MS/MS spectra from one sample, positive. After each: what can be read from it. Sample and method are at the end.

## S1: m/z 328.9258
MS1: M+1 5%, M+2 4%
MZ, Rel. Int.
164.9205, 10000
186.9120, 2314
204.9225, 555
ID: Likely inorganic or metal-containing ion. RT = 1100 s

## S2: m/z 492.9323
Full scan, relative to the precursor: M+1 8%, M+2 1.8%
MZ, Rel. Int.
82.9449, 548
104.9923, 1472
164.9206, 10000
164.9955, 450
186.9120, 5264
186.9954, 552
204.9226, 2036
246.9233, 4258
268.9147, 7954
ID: Likely inorganic or metal-containing ion. RT = 1104 s

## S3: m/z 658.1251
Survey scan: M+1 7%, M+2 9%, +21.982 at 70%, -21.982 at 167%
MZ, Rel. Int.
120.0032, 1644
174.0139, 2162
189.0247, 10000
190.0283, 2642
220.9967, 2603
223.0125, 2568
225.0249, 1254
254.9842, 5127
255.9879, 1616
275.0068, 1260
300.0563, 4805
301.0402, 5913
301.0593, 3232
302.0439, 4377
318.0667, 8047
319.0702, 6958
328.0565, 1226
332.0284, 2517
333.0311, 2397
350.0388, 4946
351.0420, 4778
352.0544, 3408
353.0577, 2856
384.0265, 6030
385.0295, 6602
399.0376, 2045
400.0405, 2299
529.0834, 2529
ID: Neutral losses: C5H7NO3 to 529.0834. Candidate ion formulas, none certain: C27H32NO14S2+ (100% of fragment height). Assuming C27H32NO14S2+: assigned ions: 529.0834 C22H25O11S2+, 399.0376 C16H15O10S+, 384.0265 C8H18NO12S2+, 353.0577 C9H21O10S2+, 352.0544 C8H18NO12S+, 351.0420 C9H19O10S2+, 350.0388 C8H16NO12S+, 332.0284 C8H14NO11S+, 319.0702 C9H19O10S+, 301.0593 C9H17O9S+, 275.0068 C6H11O10S+, 220.9967 C3H9O9S+, 189.0247 C3H9O9+. RT = 1182 s

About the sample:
Organism: Mus musculus
Instrument: Thermo Exactive Plus Orbitrap
Run details: treatment: LPS; method: HILIC, positive mode; genotype: wild type; time: 9 h; material: bone marrow-derived macrophages; chromatography: HILIC; XBridge BEH Amide (150 x 2.1mm, 2.5um)
Study: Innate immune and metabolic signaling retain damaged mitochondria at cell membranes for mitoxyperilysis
